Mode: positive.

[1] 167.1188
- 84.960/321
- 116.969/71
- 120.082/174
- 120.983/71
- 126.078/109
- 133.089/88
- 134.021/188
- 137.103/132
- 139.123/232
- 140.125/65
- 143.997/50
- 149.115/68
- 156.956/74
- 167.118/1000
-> Precursor loses CO to 139.123. Ion formula probably C9H15N2O+. A better scan would help confirm this. It comes off at 3.4 min.

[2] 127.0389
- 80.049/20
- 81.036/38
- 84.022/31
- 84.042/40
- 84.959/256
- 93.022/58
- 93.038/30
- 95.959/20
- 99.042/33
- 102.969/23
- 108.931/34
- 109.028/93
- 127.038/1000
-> Precursor loses H2O to 109.028. Ion formula probably C6H7O3+. It comes off at 3.4 min.

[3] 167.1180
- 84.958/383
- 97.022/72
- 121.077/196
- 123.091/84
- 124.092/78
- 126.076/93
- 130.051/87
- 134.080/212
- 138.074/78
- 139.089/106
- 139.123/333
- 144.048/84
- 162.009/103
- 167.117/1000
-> Precursor loses CO to 139.123, C2H6O to 121.077. Ion formula probably C9H15N2O+. A better scan would help confirm this. It comes off at 3.5 min.

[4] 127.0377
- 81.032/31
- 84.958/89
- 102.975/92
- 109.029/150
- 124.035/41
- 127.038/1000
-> Precursor loses CH2O2 to 81.032. Small ions: 109.029 C6H5O2+. It comes off at 3.5 min.

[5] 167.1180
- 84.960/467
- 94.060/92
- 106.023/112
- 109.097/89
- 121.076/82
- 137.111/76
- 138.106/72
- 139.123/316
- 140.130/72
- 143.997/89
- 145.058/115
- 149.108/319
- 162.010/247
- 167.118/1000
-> Precursor loses H2O to 149.108, CO to 139.123, C2H6O to 121.076. Ion formula probably C9H15N2O+. A better scan would help confirm this. It comes off at 3.5 min.

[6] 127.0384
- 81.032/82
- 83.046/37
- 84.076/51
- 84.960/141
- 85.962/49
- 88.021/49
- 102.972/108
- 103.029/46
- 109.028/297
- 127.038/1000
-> Precursor loses H2O to 109.028, CH2O2 to 81.032. Ion formula probably C6H7O3+. A better scan would help confirm this. It comes off at 3.5 min.

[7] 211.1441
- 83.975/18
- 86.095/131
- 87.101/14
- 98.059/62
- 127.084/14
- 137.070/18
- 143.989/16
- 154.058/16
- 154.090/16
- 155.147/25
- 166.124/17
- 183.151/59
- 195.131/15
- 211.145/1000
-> The ion is C11H19N2O2+. It comes off at 3.5 min.

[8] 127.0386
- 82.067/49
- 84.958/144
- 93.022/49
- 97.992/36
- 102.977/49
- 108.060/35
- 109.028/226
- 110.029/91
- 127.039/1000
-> Precursor loses H2O to 109.028. The ion is C6H7O3+. It comes off at 3.5 min.

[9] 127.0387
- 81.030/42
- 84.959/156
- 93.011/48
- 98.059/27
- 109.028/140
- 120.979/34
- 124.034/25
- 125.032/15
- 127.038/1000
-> Precursor loses H2O to 109.028. The ion is C6H7O3+. A better scan would help confirm this. It comes off at 3.6 min.

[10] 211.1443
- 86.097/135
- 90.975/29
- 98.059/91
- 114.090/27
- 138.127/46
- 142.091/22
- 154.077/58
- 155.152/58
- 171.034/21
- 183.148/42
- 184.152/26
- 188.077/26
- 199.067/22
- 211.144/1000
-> Precursor loses CO to 183.148. Tentatively Cyclo(proline-leucine), CC(C)CC1NC(=O)C2CCCN2C1=O or a related isomer (C11H18N2O2, [M+H]+). It comes off at 3.6 min.

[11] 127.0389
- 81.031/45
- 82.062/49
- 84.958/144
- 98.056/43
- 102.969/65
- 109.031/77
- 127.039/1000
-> Ion formula probably C6H7O3+. A better scan would help confirm this. It comes off at 3.6 min.

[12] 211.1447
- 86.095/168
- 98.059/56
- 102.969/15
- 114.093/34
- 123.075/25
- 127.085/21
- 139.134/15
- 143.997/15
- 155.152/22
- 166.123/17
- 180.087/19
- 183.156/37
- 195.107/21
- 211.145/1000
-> C11H19N2O2+; most likely C11H18N2O2 as [M+H]+. No structure assigned. It comes off at 3.7 min.

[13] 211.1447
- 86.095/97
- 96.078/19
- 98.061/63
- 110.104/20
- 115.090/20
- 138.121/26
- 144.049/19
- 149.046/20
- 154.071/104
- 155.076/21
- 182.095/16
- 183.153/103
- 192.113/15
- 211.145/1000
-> Ion formula probably C11H19N2O2+. It comes off at 3.7 min.

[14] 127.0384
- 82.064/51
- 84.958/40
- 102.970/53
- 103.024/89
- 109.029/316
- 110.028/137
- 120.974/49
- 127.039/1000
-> Ion formula probably C6H7O3+. It comes off at 3.7 min.

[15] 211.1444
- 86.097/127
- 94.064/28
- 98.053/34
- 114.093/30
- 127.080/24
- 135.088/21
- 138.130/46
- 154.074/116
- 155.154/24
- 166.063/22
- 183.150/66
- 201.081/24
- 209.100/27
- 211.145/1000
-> Precursor loses CO to 183.150. Tentatively Cyclo(proline-leucine), CC(C)CC1NC(=O)C2CCCN2C1=O or a related isomer (C11H18N2O2, [M+H]+). It comes off at 3.7 min.

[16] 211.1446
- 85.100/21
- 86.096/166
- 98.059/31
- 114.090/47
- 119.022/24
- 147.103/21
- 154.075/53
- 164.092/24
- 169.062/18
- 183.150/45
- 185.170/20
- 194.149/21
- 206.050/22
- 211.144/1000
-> Precursor loses CO to 183.150. C11H19N2O2+; most likely C11H18N2O2 as [M+H]+. No structure assigned. Likely class: Carboxylic acids and derivatives. It comes off at 3.7 min.

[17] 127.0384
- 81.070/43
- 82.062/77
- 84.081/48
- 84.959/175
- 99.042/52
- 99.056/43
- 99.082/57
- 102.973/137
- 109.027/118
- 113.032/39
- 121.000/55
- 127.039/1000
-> Precursor loses H2O to 109.027. It comes off at 3.7 min.

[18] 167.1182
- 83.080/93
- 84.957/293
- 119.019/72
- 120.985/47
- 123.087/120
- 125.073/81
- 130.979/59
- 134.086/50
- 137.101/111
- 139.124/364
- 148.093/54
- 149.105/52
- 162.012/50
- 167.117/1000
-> Ion formula probably C9H15N2O+. A better scan would help confirm this. It comes off at 3.8 min.

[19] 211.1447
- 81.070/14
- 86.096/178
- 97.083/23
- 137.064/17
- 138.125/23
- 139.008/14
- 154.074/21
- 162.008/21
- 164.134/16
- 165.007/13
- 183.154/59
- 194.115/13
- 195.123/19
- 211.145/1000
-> C11H19N2O2+; most likely C11H18N2O2 as [M+H]+. No structure assigned. It comes off at 3.8 min.
Chance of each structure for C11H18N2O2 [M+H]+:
- Cyclo(proline-leucine), CC(C)CC1NC(=O)C2CCCN2C1=O, p=0.05
- CCCCC1NC(=O)C2CCCN2C1=O, p=0.05
- other, p=0.90

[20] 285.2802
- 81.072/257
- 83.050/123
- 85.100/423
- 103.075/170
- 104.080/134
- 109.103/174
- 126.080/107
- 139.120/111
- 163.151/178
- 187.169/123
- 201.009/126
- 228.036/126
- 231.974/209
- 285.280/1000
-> Ion formula probably C18H37O2+. Some main peaks are unassigned, so the spectrum may be mixed. It comes off at 3.8 min.

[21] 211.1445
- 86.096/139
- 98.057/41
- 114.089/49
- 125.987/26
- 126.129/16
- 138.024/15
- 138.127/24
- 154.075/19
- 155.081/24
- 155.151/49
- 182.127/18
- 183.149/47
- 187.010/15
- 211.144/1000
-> Precursor loses CO to 183.149, C4H8 to 155.081. Tentatively Cyclo(proline-leucine), CC(C)CC1NC(=O)C2CCCN2C1=O or a related isomer (C11H18N2O2, [M+H]+). It comes off at 3.8 min.

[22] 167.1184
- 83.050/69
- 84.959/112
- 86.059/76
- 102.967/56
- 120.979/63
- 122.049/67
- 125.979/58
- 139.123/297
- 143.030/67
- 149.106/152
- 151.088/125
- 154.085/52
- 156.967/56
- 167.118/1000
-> Precursor loses CO to 139.123. C9H15N2O+; most likely C9H14N2O as [M+H]+. No structure assigned. It comes off at 3.8 min.

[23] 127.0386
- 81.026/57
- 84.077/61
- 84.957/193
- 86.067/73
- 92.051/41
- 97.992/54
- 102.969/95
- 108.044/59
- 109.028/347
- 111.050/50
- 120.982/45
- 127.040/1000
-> Precursor loses H2O to 109.028. Ion formula probably C6H7O3+. A better scan would help confirm this. It comes off at 3.8 min.

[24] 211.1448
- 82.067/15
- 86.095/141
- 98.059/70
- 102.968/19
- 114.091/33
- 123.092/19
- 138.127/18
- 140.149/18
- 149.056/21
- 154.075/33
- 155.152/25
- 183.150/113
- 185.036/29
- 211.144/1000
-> Precursor loses CO to 183.150. Tentatively Cyclo(proline-leucine), CC(C)CC1NC(=O)C2CCCN2C1=O or a related isomer (C11H18N2O2, [M+H]+). Likely class: Carboxylic acids and derivatives. It comes off at 3.8 min.
Chance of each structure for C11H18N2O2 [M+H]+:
- Cyclo(proline-leucine), CC(C)CC1NC(=O)C2CCCN2C1=O, p=0.56
- CCCCC1NC(=O)C2CCCN2C1=O, p=0.04
- other, p=0.40

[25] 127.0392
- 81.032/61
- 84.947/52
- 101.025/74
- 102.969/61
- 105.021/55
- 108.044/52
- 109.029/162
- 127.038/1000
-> Precursor loses H2O to 109.029. The ion is C6H7O3+. It comes off at 3.8 min.

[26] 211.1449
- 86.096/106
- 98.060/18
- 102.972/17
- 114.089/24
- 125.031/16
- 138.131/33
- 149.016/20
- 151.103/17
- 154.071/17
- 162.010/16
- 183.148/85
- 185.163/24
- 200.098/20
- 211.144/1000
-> Tentatively Cyclo(proline-leucine), CC(C)CC1NC(=O)C2CCCN2C1=O or a related isomer (C11H18N2O2, [M+H]+). It comes off at 3.9 min.

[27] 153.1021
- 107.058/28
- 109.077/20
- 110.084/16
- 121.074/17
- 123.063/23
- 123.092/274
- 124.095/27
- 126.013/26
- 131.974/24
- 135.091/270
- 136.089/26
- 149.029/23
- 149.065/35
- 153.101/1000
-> Precursor loses H2O to 135.091, CH2O to 123.092. Ion formula probably C8H13N2O+. A better scan would help confirm this. It comes off at 3.9 min.

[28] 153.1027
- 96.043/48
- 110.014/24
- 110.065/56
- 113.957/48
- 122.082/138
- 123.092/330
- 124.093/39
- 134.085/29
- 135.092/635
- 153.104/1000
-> Precursor loses H2O to 135.092, CH2O to 123.092. Small ions: 123.092 C7H11N2+. Candidate ion formulas, none certain: C8H13N2O+ 0.92. If right, neutral C8H12N2O, [M+H]+. It comes off at 3.9 min.

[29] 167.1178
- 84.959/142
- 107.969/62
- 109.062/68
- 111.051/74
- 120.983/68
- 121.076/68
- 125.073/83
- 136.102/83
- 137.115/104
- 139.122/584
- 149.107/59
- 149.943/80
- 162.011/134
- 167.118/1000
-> Precursor loses H2O to 149.107, CO to 139.122, C2H6O to 121.076. C9H15N2O+; most likely C9H14N2O as [M+H]+. No structure assigned. It comes off at 3.9 min.

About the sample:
Instrument: maXis
Study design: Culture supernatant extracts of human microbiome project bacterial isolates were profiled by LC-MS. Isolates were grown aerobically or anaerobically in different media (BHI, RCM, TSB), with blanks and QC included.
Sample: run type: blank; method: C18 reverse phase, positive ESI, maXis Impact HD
Data set: HMP cultures full set
Tags: bacteria, cultures, gut
